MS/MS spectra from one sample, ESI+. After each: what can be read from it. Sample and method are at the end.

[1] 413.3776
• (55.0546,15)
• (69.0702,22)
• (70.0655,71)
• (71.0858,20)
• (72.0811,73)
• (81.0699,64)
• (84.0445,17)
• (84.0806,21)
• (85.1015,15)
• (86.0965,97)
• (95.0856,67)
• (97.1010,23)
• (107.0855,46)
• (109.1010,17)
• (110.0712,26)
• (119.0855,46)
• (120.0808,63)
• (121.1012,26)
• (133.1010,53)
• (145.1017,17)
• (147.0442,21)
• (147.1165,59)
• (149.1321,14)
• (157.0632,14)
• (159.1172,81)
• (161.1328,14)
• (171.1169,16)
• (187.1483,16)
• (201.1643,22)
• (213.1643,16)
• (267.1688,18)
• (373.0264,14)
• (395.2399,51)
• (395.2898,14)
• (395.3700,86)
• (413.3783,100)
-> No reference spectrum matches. No formula scored well. Small ions: 171.1169 C13H15+, 161.1328 C12H17+, 159.1172 C12H15+, 149.1321 C11H17+, 147.1165 C11H15+, 145.1017 C11H13+, 133.1010 C10H13+, 121.1012 C9H13+, 120.0808 C8H10N+, 119.0855 C9H11+, 110.0712 C5H8N3+, 109.1010 C8H13+, 107.0855 C8H11+, 97.1010 C7H13+, 95.0856 C7H11+, 86.0965 C5H12N+, 85.1015 C6H13+, 84.0806 C5H10N+, 84.0445 C4H6NO+, 81.0699 C6H9+, 72.0811 C4H10N+, 71.0858 C5H11+, 70.0655 C4H8N+, 69.0702 C5H9+, 55.0546 C4H7+. Possible markers: 120.0808 (phenylalanine immonium), 110.0712 (histidine immonium), 86.0965 (leucine or isoleucine immonium). Observed at 3.5 min.

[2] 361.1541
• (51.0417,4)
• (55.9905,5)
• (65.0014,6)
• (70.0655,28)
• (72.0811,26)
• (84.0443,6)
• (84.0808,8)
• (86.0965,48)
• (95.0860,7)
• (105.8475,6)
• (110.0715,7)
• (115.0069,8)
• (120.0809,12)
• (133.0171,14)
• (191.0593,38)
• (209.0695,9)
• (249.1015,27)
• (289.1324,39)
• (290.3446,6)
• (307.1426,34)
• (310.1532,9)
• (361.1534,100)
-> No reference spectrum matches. Ranked ion formulas (unconfirmed): C14H25N4O5S+ 0.09. Small ions: 120.0809 C8H10N+, 95.0860 C7H11+, 86.0965 C5H12N+, 84.0808 C5H10N+, 84.0443 C4H6NO+, 72.0811 C4H10N+, 70.0655 C4H8N+. Possible markers: 120.0809 (phenylalanine immonium), 86.0965 (leucine or isoleucine immonium), 84.0808 (lysine or pipecolate immonium). Observed at 3.5 min.

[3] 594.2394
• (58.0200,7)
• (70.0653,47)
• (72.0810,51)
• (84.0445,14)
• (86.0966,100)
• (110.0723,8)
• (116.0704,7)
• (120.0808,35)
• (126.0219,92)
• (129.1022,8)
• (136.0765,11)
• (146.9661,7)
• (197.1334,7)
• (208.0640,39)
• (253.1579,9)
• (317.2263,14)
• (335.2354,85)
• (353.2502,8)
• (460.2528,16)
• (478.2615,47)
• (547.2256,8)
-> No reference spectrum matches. Ranked ion formulas (unconfirmed): C26H44NO10S2+ 0.53. Under C26H44NO10S2+: fragment formulas: 460.2528 C22H38NO9+, 353.2502 C21H37O2S+, 335.2354 C24H31O+, 317.2263 C24H29+, 253.1579 C18H21O+, 208.0640 C7H14NO4S+, 197.1334 C15H17+, 136.0765 C8H10NO+, 126.0219 C2H8NO3S+, 120.0808 C8H10N+, 116.0704 C5H10NO2+, 86.0966 C5H12N+, 84.0445 C4H6NO+, 72.0810 C4H10N+, 70.0653 C4H8N+. Observed at 3.5 min.

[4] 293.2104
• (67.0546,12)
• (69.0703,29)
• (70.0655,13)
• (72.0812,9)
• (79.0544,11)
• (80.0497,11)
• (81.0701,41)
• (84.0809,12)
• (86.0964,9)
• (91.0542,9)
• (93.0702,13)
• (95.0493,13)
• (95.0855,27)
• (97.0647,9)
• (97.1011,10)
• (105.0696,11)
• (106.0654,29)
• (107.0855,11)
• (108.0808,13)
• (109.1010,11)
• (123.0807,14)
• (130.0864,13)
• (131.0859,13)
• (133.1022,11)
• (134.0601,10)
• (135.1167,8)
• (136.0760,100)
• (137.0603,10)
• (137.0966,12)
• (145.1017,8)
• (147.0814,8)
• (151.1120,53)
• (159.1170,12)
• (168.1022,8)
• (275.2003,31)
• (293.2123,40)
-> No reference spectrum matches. No formula scored well. Precursor loses H2O to 275.2003. Small ions: 159.1170 C12H15+, 151.1120 C10H15O+, 145.1017 C11H13+, 137.0966 C9H13O+, 137.0603 C8H9O2+, 135.1167 C10H15+, 131.0859 C10H11+, 123.0807 C8H11O+, 109.1010 C8H13+, 107.0855 C8H11+, 105.0696 C8H9+, 97.1011 C7H13+, 95.0855 C7H11+, 95.0493 C6H7O+, 93.0702 C7H9+, 91.0542 C7H7+, 86.0964 C5H12N+, 84.0809 C5H10N+, 81.0701 C6H9+, 80.0497 C5H6N+, 79.0544 C6H7+, 72.0812 C4H10N+, 70.0655 C4H8N+, 69.0703 C5H9+, 67.0546 C5H7+. Observed at 3.5 min.

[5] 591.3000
• (70.0654,29) "C4H8N+"
• (72.0811,26) "C4H10N+"
• (74.0606,8) "C3H8NO+"
• (75.0835,6)
• (84.0449,6) "C4H6NO+"
• (84.0809,9) "C5H10N+"
• (86.0965,76) "C5H12N+"
• (89.0598,8) "C4H9O2+"
• (116.0709,43) "C5H10NO2+"
• (120.0806,46) "C8H10N+"
• (136.0759,9) "C8H10NO+"
• (180.1017,38) "C10H14NO2+"
• (181.1055,8)
• (187.1449,7) "C9H19N2O2+"
• (188.0916,100) "C8H14NO4+"
• (215.1031,8) "C9H15N2O4+"
• (222.1130,23) "C12H16NO3+"
• (238.0733,6)
• (263.1396,37) "C14H19N2O3+"
• (299.1396,7) "C17H19N2O3+"
• (300.1428,11)
• (301.1763,67) "C14H25N2O5+"
• (303.1686,8)
• (320.7549,6)
• (329.1709,34) "C15H25N2O6+"
• (331.0823,27) "C17H15O7+"
• (332.0854,6)
• (335.1959,8) "C18H27N2O4+"
• (351.3686,7)
-> Likely formula C29H42N4O9 ([M+H]+, ion C29H43N4O9+). Class: Carboxylic acids and derivatives. (p = 0.86). Observed at 3.6 min.

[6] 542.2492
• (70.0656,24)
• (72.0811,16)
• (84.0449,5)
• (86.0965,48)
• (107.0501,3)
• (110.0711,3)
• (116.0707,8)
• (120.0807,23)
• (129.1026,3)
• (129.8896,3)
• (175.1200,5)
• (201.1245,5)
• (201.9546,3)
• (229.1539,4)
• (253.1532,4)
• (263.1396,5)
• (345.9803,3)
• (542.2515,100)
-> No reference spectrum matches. Ranked ion formulas (unconfirmed): C28H36N3O8+ 0.20. Small ions: 129.1026 C6H13N2O+, 120.0807 C8H10N+, 116.0707 C5H10NO2+, 110.0711 C5H8N3+, 86.0965 C5H12N+, 84.0449 C4H6NO+, 72.0811 C4H10N+, 70.0656 C4H8N+. Possible markers: 120.0807 (phenylalanine immonium), 86.0965 (leucine or isoleucine immonium), 70.0656 (proline immonium). Observed at 3.6 min.

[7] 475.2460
• (60.0812,25) "C3H10N+"
• (61.0688,2)
• (67.0546,17) "C5H7+"
• (70.0653,6) "C4H8N+"
• (72.0810,4) "C4H10N+"
• (76.0212,3)
• (81.0701,6) "C6H9+"
• (84.0444,16) "C4H6NO+"
• (84.0808,10) "C5H10N+"
• (85.0285,97) "C4H5O2+"
• (86.0966,20) "C5H12N+"
• (88.0393,10) "C3H6NO2+"
• (95.0855,3)
• (106.1468,2)
• (107.0857,3)
• (109.1014,27) "C8H13+"
• (110.0713,4)
• (116.0533,3)
• (116.0706,13) "C5H10NO2+"
• (120.0810,12) "C8H10N+"
• (122.0270,34) "C3H8NO2S+"
• (123.1167,5) "C9H15+"
• (130.0499,87) "C5H8NO3+"
• (130.0865,15) "C6H12NO2+"
• (144.1020,17) "C7H14NO2+"
• (146.0271,3)
• (146.0642,2)
• (151.1120,10) "C10H15O+"
• (153.9425,2)
• (162.0224,4) "C5H8NO3S+"
• (164.0379,32) "C5H10NO3S+"
• (169.1225,12) "C10H17O2+"
• (230.1211,17) "C11H20NO2S+"
• (253.1436,46) "C14H21O4+"
• (256.1543,3)
• (475.2472,100) "precursor"
-> Tentative composition C22H39N2O7S+. (p = 0.79). Observed at 3.6 min.

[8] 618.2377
• (61.0699,2)
• (70.0655,13) "C4H8N+"
• (72.0809,10) "C4H10N+"
• (84.0445,3)
• (86.0964,30) "C5H12N+"
• (116.0706,6) "C5H10NO2+"
• (120.0809,19) "C8H10N+"
• (136.0752,3)
• (148.0039,100)
• (156.0787,3)
• (207.8111,2)
• (359.2332,2)
• (395.2567,21)
• (396.2620,3)
• (405.6977,3)
• (484.2517,13)
• (502.2625,14)
• (520.2714,19) "C26H43NNaO6S+ (loss of H2O4S)"
• (521.5450,3)
-> Tentatively 3-Sulfocholyltaurine, CC(CCC(=O)NCCS(=O)(=O)O)C1CCC2C3C(O)CC4CC(OS(=O)(=O)O)CCC4(C)C3CC(O)C12C or a related isomer (C26H45NO10S2, [M+Na]+). Class: Steroids and steroid derivatives. (p = 0.50). Observed at 3.6 min.
Ranked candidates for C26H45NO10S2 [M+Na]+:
- CC(CCC(=O)NCCS(=O)(=O)O)C1CCC2C3C(OS(=O)(=O)O)CC4CC(O)CCC4(C)C3CC(O)C12C, p=10%
- 3-Sulfocholyltaurine, CC(CCC(=O)NCCS(=O)(=O)O)C1CCC2C3C(O)CC4CC(OS(=O)(=O)O)CCC4(C)C3CC(O)C12C, p=9%
- CC(CCC(=O)NCCS(=O)(=O)O)C1CCC2C3C(OS(=O)(=O)O)C(O)C4CC(O)CCC4(C)C3CCC12C, p=6%
- none of these, p=75%

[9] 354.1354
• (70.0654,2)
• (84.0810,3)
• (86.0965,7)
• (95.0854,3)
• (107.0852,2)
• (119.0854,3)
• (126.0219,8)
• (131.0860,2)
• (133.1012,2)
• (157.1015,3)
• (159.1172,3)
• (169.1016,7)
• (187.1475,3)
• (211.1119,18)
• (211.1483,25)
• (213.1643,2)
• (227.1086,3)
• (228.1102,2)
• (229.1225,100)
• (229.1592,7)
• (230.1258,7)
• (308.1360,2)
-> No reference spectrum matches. Ranked ion formulas (unconfirmed): C17H24NO5S+ 0.11. Small ions: 169.1016 C13H13+, 86.0965 C5H12N+. Observed at 3.6 min.

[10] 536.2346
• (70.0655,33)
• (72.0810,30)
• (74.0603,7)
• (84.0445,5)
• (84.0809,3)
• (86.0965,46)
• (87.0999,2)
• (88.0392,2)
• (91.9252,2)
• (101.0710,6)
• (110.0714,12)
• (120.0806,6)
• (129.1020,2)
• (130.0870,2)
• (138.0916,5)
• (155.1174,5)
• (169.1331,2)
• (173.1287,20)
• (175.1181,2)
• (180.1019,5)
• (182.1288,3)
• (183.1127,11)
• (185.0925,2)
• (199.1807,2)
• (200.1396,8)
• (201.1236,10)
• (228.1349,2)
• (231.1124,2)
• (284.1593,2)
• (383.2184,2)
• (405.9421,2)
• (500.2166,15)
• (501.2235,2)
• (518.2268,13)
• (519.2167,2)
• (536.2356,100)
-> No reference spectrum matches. Ranked ion formulas (unconfirmed): C24H34N5O9+ 0.30. Precursor loses H2O to 518.2268. Small ions: 173.1287 C8H17N2O2+, 138.0916 C8H12NO+, 120.0806 C8H10N+, 101.0710 C4H9N2O+, 86.0965 C5H12N+, 84.0809 C5H10N+, 84.0445 C4H6NO+, 74.0603 C3H8NO+, 72.0810 C4H10N+, 70.0655 C4H8N+. Possible markers: 86.0965 (leucine or isoleucine immonium), 70.0655 (proline immonium). Observed at 3.6 min.

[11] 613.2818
• (70.0654,37) "C4H8N+"
• (72.0811,49) "C4H10N+"
• (84.0810,10) "C5H10N+"
• (86.0965,100) "C5H12N+"
• (104.0526,6) "C4H10NS+"
• (110.0715,9)
• (120.0809,35) "C8H10N+"
• (126.0223,43) "C2H8NO3S+"
• (136.0758,13) "C8H10NO+"
• (143.1078,6)
• (157.1338,40) "C8H17N2O+"
• (171.1130,7) "C8H15N2O2+"
• (185.1298,10)
• (208.0651,7)
• (213.1633,10) "C16H21+"
• (227.1035,9) "C10H15N2O4+"
• (227.1422,11) "C16H19O+"
• (242.1507,9)
• (300.0913,7)
• (319.2431,14)
• (337.2518,49)
• (462.2670,94)
• (463.2741,11) "C23H43O7S+"
• (480.2776,31)
-> Tentatively 3-Sulfocholyltaurine, CC(CCC(=O)NCCS(=O)(=O)O)C1CCC2C3C(O)CC4CC(OS(=O)(=O)O)CCC4(C)C3CC(O)C12C or a related isomer (C26H45NO10S2, [M+NH4]+). Class: Steroids and steroid derivatives. (p = 0.52). Observed at 3.6 min.
Ranked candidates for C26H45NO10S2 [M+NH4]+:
- 3-Sulfocholyltaurine, CC(CCC(=O)NCCS(=O)(=O)O)C1CCC2C3C(O)CC4CC(OS(=O)(=O)O)CCC4(C)C3CC(O)C12C, p=29%
- CC(CCC(=O)NCCS(=O)(=O)O)C1CCC2C3C(OS(=O)(=O)O)CC4CC(O)CCC4(C)C3CC(O)C12C, p=4%
- none of these, p=67%

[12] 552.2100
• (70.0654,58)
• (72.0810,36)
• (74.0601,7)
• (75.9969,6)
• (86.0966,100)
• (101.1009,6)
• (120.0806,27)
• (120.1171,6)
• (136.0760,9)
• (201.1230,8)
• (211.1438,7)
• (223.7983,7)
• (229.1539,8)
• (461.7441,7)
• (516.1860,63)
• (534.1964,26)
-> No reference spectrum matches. No formula scored well. Small ions: 136.0760 C8H10NO+, 120.0806 C8H10N+, 86.0966 C5H12N+, 74.0601 C3H8NO+, 72.0810 C4H10N+, 70.0654 C4H8N+. Possible markers: 120.0806 (phenylalanine immonium), 86.0966 (leucine or isoleucine immonium), 70.0654 (proline immonium). Observed at 3.6 min.

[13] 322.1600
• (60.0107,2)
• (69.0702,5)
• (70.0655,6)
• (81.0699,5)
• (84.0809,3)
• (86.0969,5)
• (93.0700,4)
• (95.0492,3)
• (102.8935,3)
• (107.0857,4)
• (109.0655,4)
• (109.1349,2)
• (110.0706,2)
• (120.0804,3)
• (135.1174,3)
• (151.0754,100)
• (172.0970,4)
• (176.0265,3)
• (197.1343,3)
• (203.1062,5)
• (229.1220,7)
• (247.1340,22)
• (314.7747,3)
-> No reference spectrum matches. No formula scored well. Small ions: 86.0969 C5H12N+, 70.0655 C4H8N+. Observed at 3.7 min.

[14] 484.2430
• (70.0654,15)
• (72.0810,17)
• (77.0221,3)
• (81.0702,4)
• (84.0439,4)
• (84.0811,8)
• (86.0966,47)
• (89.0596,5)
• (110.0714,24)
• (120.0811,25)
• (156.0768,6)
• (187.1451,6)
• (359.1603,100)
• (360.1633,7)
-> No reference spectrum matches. Ranked ion formulas (unconfirmed): C26H34N3O6+ 0.33. Small ions: 156.0768 C6H10N3O2+, 120.0811 C8H10N+, 110.0714 C5H8N3+, 86.0966 C5H12N+, 84.0811 C5H10N+, 72.0810 C4H10N+, 70.0654 C4H8N+. Possible markers: 120.0811 (phenylalanine immonium), 110.0714 (histidine immonium), 86.0966 (leucine or isoleucine immonium). Observed at 3.7 min.

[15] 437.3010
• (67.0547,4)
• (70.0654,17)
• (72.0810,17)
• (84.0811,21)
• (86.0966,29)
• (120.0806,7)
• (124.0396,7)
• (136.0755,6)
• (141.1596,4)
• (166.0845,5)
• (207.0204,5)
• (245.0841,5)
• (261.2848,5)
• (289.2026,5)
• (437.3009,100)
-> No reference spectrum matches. Ranked ion formulas (unconfirmed): C24H41N2O5+ 0.83. Top candidate: [M+H]+ of C24H40N2O5. Under C24H41N2O5+: assigned ions: 289.2026 C15H29O5+, 136.0755 C8H10NO+, 124.0396 C6H6NO2+, 120.0806 C8H10N+, 86.0966 C5H12N+, 84.0811 C5H10N+, 72.0810 C4H10N+, 70.0654 C4H8N+, 67.0547 C5H7+. Observed at 3.8 min.

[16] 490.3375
• (60.0812,26) "C3H10N+"
• (67.0547,6) "C5H7+"
• (70.0653,15) "C4H8N+"
• (70.9337,4)
• (72.0809,14) "C4H10N+"
• (81.0700,6) "C6H9+"
• (84.0806,6) "C5H10N+"
• (85.0285,98) "C4H5O2+"
• (86.0964,43) "C5H12N+"
• (87.0996,4)
• (93.0698,6) "C7H9+"
• (95.0855,16) "C7H11+"
• (107.0855,4)
• (109.1012,11) "C8H13+"
• (110.0713,12)
• (120.0812,21) "C8H10N+"
• (121.1013,5) "C9H13+"
• (129.0667,3)
• (133.1007,5) "C10H13+"
• (135.1168,5) "C10H15+"
• (136.0756,5) "C8H10NO+"
• (141.9689,3)
• (144.1021,4) "C7H14NO2+"
• (144.1709,3)
• (147.1159,4)
• (149.0968,4)
• (161.1338,4)
• (173.1319,3)
• (183.1509,4)
• (233.1649,3)
• (247.2044,3)
• (275.2002,18)
• (293.2113,24)
• (377.2351,5)
• (410.2577,4)
• (490.3376,100) "precursor"
-> A weak lead: CAR 18:1;O4, C25H47NO8, [M+H]+. This scan alone may not settle the call. (p = 0.81). Observed at 3.8 min.

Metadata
Organism or sample type: Mus musculus
Mass spectrometer: Q Exactive
Preparation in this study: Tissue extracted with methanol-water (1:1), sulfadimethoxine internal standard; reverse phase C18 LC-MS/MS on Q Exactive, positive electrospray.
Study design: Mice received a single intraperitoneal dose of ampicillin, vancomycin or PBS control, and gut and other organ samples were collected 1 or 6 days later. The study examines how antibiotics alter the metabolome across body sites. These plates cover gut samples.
Extract: methanol-water (1:1)
Method: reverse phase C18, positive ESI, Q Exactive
Title: ABX 3D Mouse Plates 1-16
Accession: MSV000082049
